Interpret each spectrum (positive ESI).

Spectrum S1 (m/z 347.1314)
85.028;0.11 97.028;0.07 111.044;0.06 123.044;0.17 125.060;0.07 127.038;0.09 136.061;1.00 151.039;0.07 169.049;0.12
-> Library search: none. No confident formula. Fragments with one fitting formula: 169.049 C8H9O4+, 136.061 C5H6N5+, 127.038 C6H7O3+, 125.060 C7H9O2+, 123.044 C7H7O2+, 111.044 C6H7O2+, 97.028 C5H5O2+, 85.028 C4H5O2+. It comes off at 2.0 min.

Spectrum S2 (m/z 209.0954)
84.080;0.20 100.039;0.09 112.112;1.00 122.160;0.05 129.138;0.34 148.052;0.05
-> Ion formula probably C7H17N2O3S+. It comes off at 1.8 min.

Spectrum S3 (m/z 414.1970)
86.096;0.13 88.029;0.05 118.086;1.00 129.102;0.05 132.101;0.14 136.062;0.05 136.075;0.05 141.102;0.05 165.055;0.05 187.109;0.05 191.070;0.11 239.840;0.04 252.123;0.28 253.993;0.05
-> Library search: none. No confident formula. Fragments with one fitting formula: 141.102 C7H13N2O+, 136.062 C5H6N5+, 132.101 C6H14NO2+, 129.102 C6H13N2O+, 118.086 C5H12NO2+, 86.096 C5H12N+. It comes off at 1.8 min.

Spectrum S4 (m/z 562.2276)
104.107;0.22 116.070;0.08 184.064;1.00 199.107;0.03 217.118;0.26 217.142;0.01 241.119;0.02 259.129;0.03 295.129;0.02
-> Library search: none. No confident formula. Fragments with one fitting formula: 116.070 C5H10NO2+, 104.107 C5H14NO+. It comes off at 1.8 min.

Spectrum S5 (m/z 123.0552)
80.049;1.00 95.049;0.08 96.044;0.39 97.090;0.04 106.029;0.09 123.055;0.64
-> Peaks explained: 96.044 C5H6NO+, 80.049 C5H6N+. Likely Nicotinamide, NC(=O)c1cccnc1 (C6H6N2O, [M+H]+). It comes off at 1.8 min.
Ranked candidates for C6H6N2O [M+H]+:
- Nicotinamide, NC(=O)c1cccnc1: 87%
- not listed: 13%

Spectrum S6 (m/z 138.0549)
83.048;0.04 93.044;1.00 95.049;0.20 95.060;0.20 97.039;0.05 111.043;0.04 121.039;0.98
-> Ion formula probably C7H8NO2+. Much of the strong signal is not assigned to this ion. It comes off at 1.8 min.

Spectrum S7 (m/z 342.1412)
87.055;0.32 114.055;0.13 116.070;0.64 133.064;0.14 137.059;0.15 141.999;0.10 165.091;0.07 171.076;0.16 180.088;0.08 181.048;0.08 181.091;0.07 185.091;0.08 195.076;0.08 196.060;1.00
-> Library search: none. Candidate ion formulas, none certain: C13H20N5O6+ (82% of fragment height). The first would be C13H19N5O6 as [M+H]+. Fragments with one fitting formula: 171.076 C7H11N2O3+, 165.091 C10H13O2+, 116.070 C5H10NO2+, 114.055 C5H8NO2+, 87.055 C3H7N2O+. It comes off at 1.9 min.

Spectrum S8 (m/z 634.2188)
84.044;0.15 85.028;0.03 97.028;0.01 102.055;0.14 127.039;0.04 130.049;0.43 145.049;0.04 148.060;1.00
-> Ion formula probably C23H40NO19+. Class: Carboxylic acids and derivatives. It comes off at 1.7 min.

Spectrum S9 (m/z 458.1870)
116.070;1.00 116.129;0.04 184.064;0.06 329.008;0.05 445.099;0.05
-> Ion formula probably C17H32NO13+. It comes off at 1.8 min.
Ranked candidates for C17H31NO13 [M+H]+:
- CC(C)(OCC1OC(OC2OC(CO)C(O)C(O)C2O)C(O)C(O)C1O)C(N)C(=O)O: 24%
- not listed: 76%

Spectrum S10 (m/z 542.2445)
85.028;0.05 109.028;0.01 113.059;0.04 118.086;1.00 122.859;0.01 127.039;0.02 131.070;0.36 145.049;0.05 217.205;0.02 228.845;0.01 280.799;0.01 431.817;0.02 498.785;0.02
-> Ion formula probably C22H40NO14+. It comes off at 1.9 min.

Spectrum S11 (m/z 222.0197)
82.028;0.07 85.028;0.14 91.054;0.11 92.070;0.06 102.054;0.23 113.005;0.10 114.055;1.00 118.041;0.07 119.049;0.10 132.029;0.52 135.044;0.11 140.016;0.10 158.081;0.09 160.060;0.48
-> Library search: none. No confident formula. Fragments with one fitting formula: 91.054 C7H7+, 82.028 C4H4NO+. It comes off at 1.8 min.

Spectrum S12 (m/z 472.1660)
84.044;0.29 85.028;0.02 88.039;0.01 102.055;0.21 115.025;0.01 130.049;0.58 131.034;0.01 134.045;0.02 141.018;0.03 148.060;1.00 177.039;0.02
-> Ion formula probably C17H30NO14+. Class: Carboxylic acids and derivatives. It comes off at 1.7 min.

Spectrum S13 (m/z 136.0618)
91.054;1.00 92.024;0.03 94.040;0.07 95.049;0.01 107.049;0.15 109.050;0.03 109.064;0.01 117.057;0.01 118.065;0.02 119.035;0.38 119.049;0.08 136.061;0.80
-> Fragments: 119.035 C5H3N4+, 94.040 C4H4N3+. Composition C5H6N5+; not identified further. It comes off at 1.9 min.

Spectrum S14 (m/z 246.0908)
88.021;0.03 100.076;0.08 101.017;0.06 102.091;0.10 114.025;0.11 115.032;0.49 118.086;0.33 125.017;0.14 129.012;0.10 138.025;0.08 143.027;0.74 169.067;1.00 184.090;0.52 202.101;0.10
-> Likely formula C9H15N3O3S ([M+H]+, ion C9H16N3O3S+). It comes off at 1.7 min.
Ranked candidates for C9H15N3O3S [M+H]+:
- C[N+](C)(C)C(C(=O)[O-])C(O)c1c[nH]c(=S)[nH]1: 53%
- not listed: 47%

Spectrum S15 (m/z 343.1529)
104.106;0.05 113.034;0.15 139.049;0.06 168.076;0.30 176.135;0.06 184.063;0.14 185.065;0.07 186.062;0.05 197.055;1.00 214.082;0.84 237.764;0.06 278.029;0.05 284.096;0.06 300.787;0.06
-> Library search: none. Candidate ion formulas, none certain: C14H24N4O4P+ (69% of fragment height). Fragments with one fitting formula: 168.076 C7H10N3O2+, 139.049 C6H7N2O2+, 113.034 C4H5N2O2+, 104.106 C5H14NO+. It comes off at 1.8 min.

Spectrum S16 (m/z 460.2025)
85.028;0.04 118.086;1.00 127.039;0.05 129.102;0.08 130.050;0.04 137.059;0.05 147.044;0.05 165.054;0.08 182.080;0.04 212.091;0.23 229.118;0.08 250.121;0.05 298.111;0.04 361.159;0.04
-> Ion formula probably C17H34NO13+. Another ion of the same compound would help confirm this. It comes off at 1.8 min.

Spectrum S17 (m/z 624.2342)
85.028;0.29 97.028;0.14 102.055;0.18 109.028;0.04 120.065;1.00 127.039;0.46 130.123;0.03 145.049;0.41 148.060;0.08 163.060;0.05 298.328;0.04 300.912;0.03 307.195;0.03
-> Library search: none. Candidate ion formulas, none certain: C35H34N3O8+ (81% of fragment height). Fragments with one fitting formula: 148.060 C5H10NO4+, 145.049 C6H9O4+, 127.039 C6H7O3+, 120.065 C4H10NO3+, 102.055 C4H8NO2+, 97.028 C5H5O2+, 85.028 C4H5O2+. It comes off at 1.7 min.

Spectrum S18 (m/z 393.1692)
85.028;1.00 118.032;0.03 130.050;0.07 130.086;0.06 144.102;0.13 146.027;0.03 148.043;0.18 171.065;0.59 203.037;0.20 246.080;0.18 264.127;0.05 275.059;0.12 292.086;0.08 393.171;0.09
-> Likely formula C16H28N2O7S ([M+H]+, ion C16H29N2O7S+). Class: Carboxylic acids and derivatives. It comes off at 1.9 min.
Ranked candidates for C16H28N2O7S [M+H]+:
- CC(=O)NC(CSC(C)CC(=O)OC(CC(=O)[O-])C[N+](C)(C)C)C(=O)O (in silico): 15%
- CC(=O)NC(CSCC(C)C(=O)OC(CC(=O)[O-])C[N+](C)(C)C)C(=O)O (in silico): 4%
- not listed: 81%

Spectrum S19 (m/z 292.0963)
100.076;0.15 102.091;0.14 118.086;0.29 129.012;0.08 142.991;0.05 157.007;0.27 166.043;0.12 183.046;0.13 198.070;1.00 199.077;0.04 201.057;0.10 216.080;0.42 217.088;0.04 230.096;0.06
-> Assigned ions: 216.080 C8H14N3O2S+, 198.070 C8H12N3OS+, 118.086 C5H12NO2+. Ion formula probably C10H18N3O5S+. It comes off at 1.8 min.
Ranked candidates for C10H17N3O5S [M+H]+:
- COS(=O)c1ncc(C(O)C(C(=O)[O-])[N+](C)(C)C)[nH]1 (in silico): 12%
- not listed: 88%

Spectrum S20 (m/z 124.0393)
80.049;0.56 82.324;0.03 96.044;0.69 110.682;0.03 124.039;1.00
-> Composition C6H6NO2+; not identified further. May be an in-source fragment. It comes off at 1.8 min.

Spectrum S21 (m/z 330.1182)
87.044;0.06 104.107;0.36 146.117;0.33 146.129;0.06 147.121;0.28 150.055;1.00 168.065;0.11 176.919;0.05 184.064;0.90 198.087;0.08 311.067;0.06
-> Peaks explained: 150.055 C8H8NO2+, 146.117 C7H16NO2+, 104.107 C5H14NO+. Ion formula probably C14H20NO8+. It comes off at 1.8 min.

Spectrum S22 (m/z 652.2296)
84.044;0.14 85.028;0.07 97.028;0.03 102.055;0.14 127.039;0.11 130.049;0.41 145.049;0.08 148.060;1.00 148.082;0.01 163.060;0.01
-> Ion formula probably C23H42NO20+. Another ion of the same compound would help confirm this. It comes off at 1.7 min.

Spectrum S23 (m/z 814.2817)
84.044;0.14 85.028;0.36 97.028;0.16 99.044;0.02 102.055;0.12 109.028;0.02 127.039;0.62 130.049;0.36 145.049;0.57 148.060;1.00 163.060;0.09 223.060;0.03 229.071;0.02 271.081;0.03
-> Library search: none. No confident formula. Fragments with one fitting formula: 148.060 C5H10NO4+, 145.049 C6H9O4+, 130.049 C5H8NO3+, 127.039 C6H7O3+, 102.055 C4H8NO2+, 97.028 C5H5O2+, 85.028 C4H5O2+, 84.044 C4H6NO+. It comes off at 1.7 min.

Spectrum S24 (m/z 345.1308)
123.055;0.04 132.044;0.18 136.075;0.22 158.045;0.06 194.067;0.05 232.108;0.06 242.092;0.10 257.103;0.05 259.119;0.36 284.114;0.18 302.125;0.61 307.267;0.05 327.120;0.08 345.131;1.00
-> Likely calcium adduct ion: CaC11H26N2O6Na+. It comes off at 1.9 min.

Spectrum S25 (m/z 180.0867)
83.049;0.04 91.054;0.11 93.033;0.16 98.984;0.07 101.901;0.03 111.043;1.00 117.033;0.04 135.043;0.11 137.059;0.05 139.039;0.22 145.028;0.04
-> Ion formula probably C6H14NO5+. It comes off at 2.0 min.

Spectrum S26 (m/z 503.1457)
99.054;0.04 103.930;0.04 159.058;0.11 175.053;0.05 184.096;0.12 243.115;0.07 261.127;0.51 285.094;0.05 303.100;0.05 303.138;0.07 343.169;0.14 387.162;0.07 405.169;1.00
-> Likely formula C17H31N2O11PS ([M+H]+, ion C17H32N2O11PS+). It comes off at 2.0 min.

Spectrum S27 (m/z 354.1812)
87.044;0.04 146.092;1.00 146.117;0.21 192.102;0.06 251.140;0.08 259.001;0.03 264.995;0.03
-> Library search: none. Candidate ion formulas, none certain: C20H24N3O3+ (66% of fragment height). The first would be C20H23N3O3 as [M+H]+. Fragments with one fitting formula: 146.117 C7H16NO2+, 146.092 C5H12N3O2+. It comes off at 1.8 min.

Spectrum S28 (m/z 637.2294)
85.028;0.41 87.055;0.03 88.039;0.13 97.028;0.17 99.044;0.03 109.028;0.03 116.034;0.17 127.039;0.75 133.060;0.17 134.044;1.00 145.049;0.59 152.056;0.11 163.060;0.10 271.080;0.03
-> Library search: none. Candidate ion formulas, none certain: C35H33N4O8+ (91% of fragment height). Fragments with one fitting formula: 163.060 C6H11O5+, 145.049 C6H9O4+, 127.039 C6H7O3+, 116.034 C4H6NO3+, 97.028 C5H5O2+, 88.039 C3H6NO2+, 85.028 C4H5O2+. It comes off at 1.7 min.

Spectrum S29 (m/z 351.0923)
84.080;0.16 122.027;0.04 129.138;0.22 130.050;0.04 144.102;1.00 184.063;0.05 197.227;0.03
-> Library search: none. No confident formula. Fragments with one fitting formula: 144.102 C7H14NO2+, 129.138 C7H17N2+, 84.080 C5H10N+. It comes off at 1.8 min.

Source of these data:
Species: Sorghum bicolor
Mass spectrometer: Orbitrap Fusion
Strain: accession PI29
Material: root
Method: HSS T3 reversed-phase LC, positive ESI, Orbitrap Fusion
Study: Sorghum Root Metabolomics
Tags: Sorghum, root, plant
MassIVE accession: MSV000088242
